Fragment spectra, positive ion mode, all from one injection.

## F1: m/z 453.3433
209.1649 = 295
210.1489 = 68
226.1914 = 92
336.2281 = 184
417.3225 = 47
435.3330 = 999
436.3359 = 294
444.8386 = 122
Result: Neutral losses: H2O to 435.3330. Tentatively O=C1CCCCC(=O)NCCCCCCNC(=O)CCCCC(=O)NCCCCCCN1 (C24H44N4O4, [M+H]+). Likely class: Lactams. (p = 0.65). Retention 3017 s.
Ranked candidates for C24H44N4O4 [M+H]+: O=C1CCCCC(=O)NCCCCCCNC(=O)CCCCC(=O)NCCCCCCN1, p=65%; O=C1CCCCCNC(=O)CCCCCNC(=O)CCCCCNC(=O)CCCCCN1, p=8%; not listed, p=27%

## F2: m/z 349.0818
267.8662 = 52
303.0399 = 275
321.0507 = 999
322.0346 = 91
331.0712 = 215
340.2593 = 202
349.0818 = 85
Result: Neutral losses: H2O to 331.0712, C2H4 to 321.0507, C2H6O to 303.0399. Candidate ion formulas, none certain: C19H13N2O5+ (score 0.65, explains 54%). If right, neutral C19H12N2O5, [M+H]+. Retention 3018 s.

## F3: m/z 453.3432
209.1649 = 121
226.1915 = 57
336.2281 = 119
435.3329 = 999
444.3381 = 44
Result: Neutral losses: H2O to 435.3329. Tentatively O=C1CCCCC(=O)NCCCCCCNC(=O)CCCCC(=O)NCCCCCCN1 (C24H44N4O4, [M+H]+). Likely class: Lactams. (p = 0.64). Retention 3047 s.
Ranked candidates for C24H44N4O4 [M+H]+: O=C1CCCCC(=O)NCCCCCCNC(=O)CCCCC(=O)NCCCCCCN1, p=64%; O=C1CCCCCNC(=O)CCCCCNC(=O)CCCCCNC(=O)CCCCCN1, p=8%; not listed, p=28%

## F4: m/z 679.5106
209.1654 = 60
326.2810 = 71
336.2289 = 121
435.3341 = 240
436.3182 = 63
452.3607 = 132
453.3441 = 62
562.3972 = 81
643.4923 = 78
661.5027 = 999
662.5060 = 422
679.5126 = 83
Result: Neutral losses: H2O to 661.5027. Tentatively O=C1CCCCC(=O)NCCCCCCNC(=O)CCCCC(=O)NCCCCCCNC(=O)CCCCC(=O)NCCCCCCN1 (C36H66N6O6, [M+H]+). (p = 0.63). Retention 3049 s.
Ranked candidates for C36H66N6O6 [M+H]+: O=C1CCCCC(=O)NCCCCCCNC(=O)CCCCC(=O)NCCCCCCNC(=O)CCCCC(=O)NCCCCCCN1, p=63%; not listed, p=37%

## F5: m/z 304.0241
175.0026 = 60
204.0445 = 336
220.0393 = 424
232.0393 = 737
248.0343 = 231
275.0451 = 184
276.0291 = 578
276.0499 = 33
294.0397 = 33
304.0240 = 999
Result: Likely metal adduct ion. (p = 0.57). Retention 3058 s.

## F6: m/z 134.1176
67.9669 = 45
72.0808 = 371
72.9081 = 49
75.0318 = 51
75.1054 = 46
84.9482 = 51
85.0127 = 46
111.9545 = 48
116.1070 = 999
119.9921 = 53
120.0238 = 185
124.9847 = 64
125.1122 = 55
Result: Neutral losses: H2O to 116.1070. Tentative composition C6H16NO2+. This spectrum alone may not be enough to confirm it. (p = 0.84). Retention 3063 s.

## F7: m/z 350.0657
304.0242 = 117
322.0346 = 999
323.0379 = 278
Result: Neutral losses: C2H4 to 322.0346, C2H6O to 304.0242. Tentative composition C19H12NO6+. Possibly formed in the source. (p = 0.66). Retention 3068 s.

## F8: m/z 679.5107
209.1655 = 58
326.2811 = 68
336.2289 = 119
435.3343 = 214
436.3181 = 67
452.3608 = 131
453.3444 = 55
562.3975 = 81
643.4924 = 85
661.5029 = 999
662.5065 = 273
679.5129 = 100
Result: Neutral losses: H2O to 661.5029. Tentatively O=C1CCCCC(=O)NCCCCCCNC(=O)CCCCC(=O)NCCCCCCNC(=O)CCCCC(=O)NCCCCCCN1 (C36H66N6O6, [M+H]+). (p = 0.63). Retention 3074 s.
Ranked candidates for C36H66N6O6 [M+H]+: O=C1CCCCC(=O)NCCCCCCNC(=O)CCCCC(=O)NCCCCCCNC(=O)CCCCC(=O)NCCCCCCN1, p=63%; not listed, p=37%

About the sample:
Source given for the study: environmental samples
Instrument: LTQ Orbitrap Velos Pro
Study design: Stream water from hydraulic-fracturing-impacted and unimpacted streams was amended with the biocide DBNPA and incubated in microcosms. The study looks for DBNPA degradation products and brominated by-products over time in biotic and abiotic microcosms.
Setting: East Elk stream
Microcosm type: biotic
Treatment: DBNPA biocide
Time: day 28
Material: stream water
Health: hydraulic fracturing unimpacted
Study: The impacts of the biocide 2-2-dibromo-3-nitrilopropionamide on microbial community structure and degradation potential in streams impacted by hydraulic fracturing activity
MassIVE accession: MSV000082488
